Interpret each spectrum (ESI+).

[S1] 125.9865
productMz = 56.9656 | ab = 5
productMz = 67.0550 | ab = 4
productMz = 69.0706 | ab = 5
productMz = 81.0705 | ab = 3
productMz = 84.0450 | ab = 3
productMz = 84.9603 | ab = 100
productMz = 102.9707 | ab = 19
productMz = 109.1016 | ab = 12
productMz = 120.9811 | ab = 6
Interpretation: Likely calcium adduct ion: CaC3H4NO2+. RT 169 s.

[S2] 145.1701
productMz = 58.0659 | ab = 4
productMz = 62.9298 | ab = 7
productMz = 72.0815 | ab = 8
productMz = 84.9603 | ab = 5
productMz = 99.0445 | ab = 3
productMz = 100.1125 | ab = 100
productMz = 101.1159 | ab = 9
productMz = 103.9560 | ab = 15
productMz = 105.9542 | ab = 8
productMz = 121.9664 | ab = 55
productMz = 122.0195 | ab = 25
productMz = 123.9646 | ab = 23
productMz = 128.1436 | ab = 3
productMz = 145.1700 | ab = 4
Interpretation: C8H21N2+; most likely C8H20N2 as [M+H]+. No structure assigned. Some main peaks are unassigned, so the spectrum may be mixed. RT 170 s.

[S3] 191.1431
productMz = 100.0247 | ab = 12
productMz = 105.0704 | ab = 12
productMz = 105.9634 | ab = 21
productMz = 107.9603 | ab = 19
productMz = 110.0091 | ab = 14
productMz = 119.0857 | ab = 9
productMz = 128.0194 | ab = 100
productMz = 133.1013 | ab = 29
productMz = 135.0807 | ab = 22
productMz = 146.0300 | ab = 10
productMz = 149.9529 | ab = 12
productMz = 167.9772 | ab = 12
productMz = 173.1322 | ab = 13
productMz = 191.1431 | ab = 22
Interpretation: The ion is C13H19O+. Some main peaks are unassigned, so the spectrum may be mixed. RT 172 s.

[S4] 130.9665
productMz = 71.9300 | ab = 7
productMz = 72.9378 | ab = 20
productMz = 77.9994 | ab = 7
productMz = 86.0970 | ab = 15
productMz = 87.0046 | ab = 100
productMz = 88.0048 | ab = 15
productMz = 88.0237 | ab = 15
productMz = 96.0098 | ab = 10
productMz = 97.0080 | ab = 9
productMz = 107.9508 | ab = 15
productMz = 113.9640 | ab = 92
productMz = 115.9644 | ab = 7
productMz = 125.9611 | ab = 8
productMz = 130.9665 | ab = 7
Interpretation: Likely iron adduct ion: FeC2H5NO2+. A better scan would help confirm this. RT 172 s.

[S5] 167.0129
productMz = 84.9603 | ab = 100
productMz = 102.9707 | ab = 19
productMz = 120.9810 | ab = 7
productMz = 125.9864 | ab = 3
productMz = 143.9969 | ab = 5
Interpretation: Reads as inorganic or metal-containing ion. RT 173 s.

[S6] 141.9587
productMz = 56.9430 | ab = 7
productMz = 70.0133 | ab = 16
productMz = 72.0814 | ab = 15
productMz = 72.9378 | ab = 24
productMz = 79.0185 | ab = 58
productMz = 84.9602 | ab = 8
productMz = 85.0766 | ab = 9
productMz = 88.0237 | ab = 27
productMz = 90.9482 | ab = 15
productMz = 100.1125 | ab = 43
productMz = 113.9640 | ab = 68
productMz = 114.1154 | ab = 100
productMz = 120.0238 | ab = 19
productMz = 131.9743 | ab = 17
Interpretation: Likely iron adduct ion: FeC3H4NO2+. A better scan would help confirm this. RT 176 s.

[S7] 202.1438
productMz = 71.0862 | ab = 10 | id = C5H11+
productMz = 86.0606 | ab = 100 | id = C4H8NO+
productMz = 87.0447 | ab = 8 | id = C4H7O2+
productMz = 95.0861 | ab = 6 | id = C7H11+
productMz = 99.0810 | ab = 7 | id = C6H11O+
productMz = 104.0710 | ab = 20 | id = C4H10NO2+
productMz = 109.0650 | ab = 7 | id = C7H9O+
productMz = 121.1015 | ab = 11 | id = C9H13+
productMz = 128.1435 | ab = 13 | id = C8H18N+
productMz = 132.9696 | ab = 15
productMz = 139.1118 | ab = 10 | id = C9H15O+
productMz = 167.1066 | ab = 7 | id = C10H15O2+
productMz = 169.0863 | ab = 7
productMz = 184.1333 | ab = 22 | id = C10H18NO2+
Interpretation: [M+H]+ of C10H19NO3; a weak lead is GABA-C6:0, CCCCCC(=O)NCCCC(=O)O or something close to it. This structure is predicted, not taken from a compound database. Likely class: Carboxylic acids and derivatives. RT 177 s.
Ranked candidates for C10H19NO3 [M+H]+: GABA-C6:0, CCCCCC(=O)NCCCC(=O)O (in silico) (0.60); 4-(3-methylpentanoylamino)butanoic acid, CCC(C)CC(=O)NCCCC(=O)O (0.04); none of these (0.36)

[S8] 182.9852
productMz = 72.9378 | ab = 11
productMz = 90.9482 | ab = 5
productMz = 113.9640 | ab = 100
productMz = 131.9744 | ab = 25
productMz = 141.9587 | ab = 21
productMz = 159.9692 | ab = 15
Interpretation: Reads as inorganic or metal-containing ion. RT 178 s.

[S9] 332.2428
productMz = 85.0654 | ab = 13 | id = C5H9O+
productMz = 93.0705 | ab = 11 | id = C7H9+
productMz = 99.0444 | ab = 11 | id = C5H7O2+
productMz = 109.0652 | ab = 11 | id = C7H9O+
productMz = 123.0808 | ab = 12 | id = C8H11O+
productMz = 125.0965 | ab = 12 | id = C8H13O+
productMz = 133.1011 | ab = 23 | id = C10H13+
productMz = 137.0597 | ab = 14 | id = C8H9O2+
productMz = 149.0597 | ab = 22 | id = C9H9O2+
productMz = 151.1119 | ab = 25 | id = C10H15O+
productMz = 169.1224 | ab = 43 | id = C10H17O2+
productMz = 233.1536 | ab = 29 | id = C15H21O2+
productMz = 251.1642 | ab = 100 | id = C15H23O3+
productMz = 252.1679 | ab = 22
Interpretation: C17H34NO5+; most likely C17H30O5 as [M+NH4]+. No structure assigned. RT 179 s.

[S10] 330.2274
productMz = 74.0971 | ab = 14
productMz = 99.0445 | ab = 15 | id = C5H7O2+
productMz = 109.0652 | ab = 11 | id = C7H9O+
productMz = 123.0807 | ab = 11 | id = C8H11O+
productMz = 133.1014 | ab = 12 | id = C10H13+
productMz = 149.0597 | ab = 17 | id = C9H9O2+
productMz = 151.0754 | ab = 21 | id = C9H11O2+
productMz = 151.1117 | ab = 15 | id = C10H15O+
productMz = 169.1223 | ab = 23 | id = C10H17O2+
productMz = 209.1173 | ab = 26
productMz = 233.1538 | ab = 24 | id = C15H21O2+
productMz = 251.1642 | ab = 100 | id = C15H23O3+
productMz = 267.1591 | ab = 73 | id = C15H23O4+
productMz = 268.1625 | ab = 12
Interpretation: C17H32NO5+; most likely C17H28O5 as [M+NH4]+. No structure assigned. RT 179 s.
Ranked candidates for C17H28O5 [M+NH4]+: Arteether, CCOC1OC2OC3(C)CCC4C(C)CCC(C1C)C24OO3 (0.22); none of these (0.78)

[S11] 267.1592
productMz = 101.0602 | ab = 10 | id = C5H9O2+
productMz = 107.0859 | ab = 10 | id = C8H11+
productMz = 121.1013 | ab = 12 | id = C9H13+
productMz = 123.0807 | ab = 15 | id = C8H11O+
productMz = 125.0598 | ab = 9 | id = C7H9O2+
productMz = 125.0963 | ab = 16 | id = C8H13O+
productMz = 149.0960 | ab = 18 | id = C10H13O+
productMz = 167.1069 | ab = 10 | id = C10H15O2+
productMz = 191.1068 | ab = 13 | id = C12H15O2+
productMz = 207.1382 | ab = 10 | id = C13H19O2+
productMz = 209.1172 | ab = 100 | id = C12H17O3+
productMz = 210.1210 | ab = 11
productMz = 249.1482 | ab = 24
productMz = 267.1583 | ab = 36 | id = C15H23O4+ precursor
Interpretation: C15H23O4+; most likely C15H22O4 as [M+H]+. No structure assigned. RT 179 s.

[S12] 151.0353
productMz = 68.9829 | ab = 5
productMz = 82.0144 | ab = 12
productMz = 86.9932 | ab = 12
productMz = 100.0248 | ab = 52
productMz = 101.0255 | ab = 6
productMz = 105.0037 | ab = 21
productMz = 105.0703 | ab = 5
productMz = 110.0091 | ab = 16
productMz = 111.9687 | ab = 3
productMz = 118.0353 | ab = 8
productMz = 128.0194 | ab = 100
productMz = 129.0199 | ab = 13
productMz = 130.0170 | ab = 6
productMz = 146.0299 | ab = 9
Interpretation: Likely magnesium adduct ion: MgC5H7N2O2+. RT 179 s.

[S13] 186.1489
productMz = 55.9352 | ab = 15
productMz = 67.0550 | ab = 50 | id = C5H7+
productMz = 71.0498 | ab = 19 | id = C4H7O+
productMz = 81.0705 | ab = 100 | id = C6H9+
productMz = 85.0654 | ab = 36 | id = C5H9O+
productMz = 90.9482 | ab = 10
productMz = 105.9352 | ab = 14
productMz = 109.1016 | ab = 13 | id = C8H13+
productMz = 123.1171 | ab = 35 | id = C9H15+
productMz = 128.9509 | ab = 15
productMz = 133.1013 | ab = 33 | id = C10H13+
productMz = 151.1118 | ab = 18 | id = C10H15O+
productMz = 163.9403 | ab = 24
productMz = 169.1223 | ab = 12 | id = C10H17O2+
Interpretation: C10H20NO2+; most likely C10H16O2 as [M+NH4]+. No structure assigned. RT 180 s.

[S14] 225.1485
productMz = 84.9602 | ab = 31
productMz = 90.9772 | ab = 100
productMz = 95.0860 | ab = 28 | id = C7H11+
productMz = 99.0446 | ab = 23 | id = C5H7O2+
productMz = 107.0859 | ab = 23 | id = C8H11+
productMz = 121.1014 | ab = 26 | id = C9H13+
productMz = 123.0806 | ab = 31 | id = C8H11O+
productMz = 135.1169 | ab = 32 | id = C10H15+
productMz = 143.9969 | ab = 28
productMz = 145.1011 | ab = 26 | id = C11H13+
productMz = 161.9696 | ab = 30
productMz = 163.1118 | ab = 58 | id = C11H15O+
productMz = 207.1378 | ab = 49 | id = C13H19O2+
productMz = 208.1314 | ab = 25
Interpretation: The ion is C13H21O3+. RT 180 s.
Ranked candidates for C13H20O3 [M+H]+: CC1(C)CCC2(OCCO2)C2CCC(=O)C21 (0.09); CC12CCC3(CC1CCC1OC12)OCCO3 (0.08); CC(=O)C=CC12OC1(C)CC(O)CC2(C)C (0.05); none of these (0.78)

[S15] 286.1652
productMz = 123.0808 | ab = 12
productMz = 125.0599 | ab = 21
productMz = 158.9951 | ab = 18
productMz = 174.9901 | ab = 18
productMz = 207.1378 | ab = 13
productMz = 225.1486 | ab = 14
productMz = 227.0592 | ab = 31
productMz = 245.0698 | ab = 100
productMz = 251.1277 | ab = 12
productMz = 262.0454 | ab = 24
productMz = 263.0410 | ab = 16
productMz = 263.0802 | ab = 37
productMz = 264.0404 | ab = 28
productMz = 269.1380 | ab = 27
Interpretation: Best ion formula, uncertain: C14H24NO5+. Some main peaks are unassigned, so the spectrum may be mixed. RT 183 s.

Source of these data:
Source: Homo sapiens
MS platform: Q Exactive
Study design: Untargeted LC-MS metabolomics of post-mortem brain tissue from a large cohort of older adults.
Sample: material: brain tissue
Project: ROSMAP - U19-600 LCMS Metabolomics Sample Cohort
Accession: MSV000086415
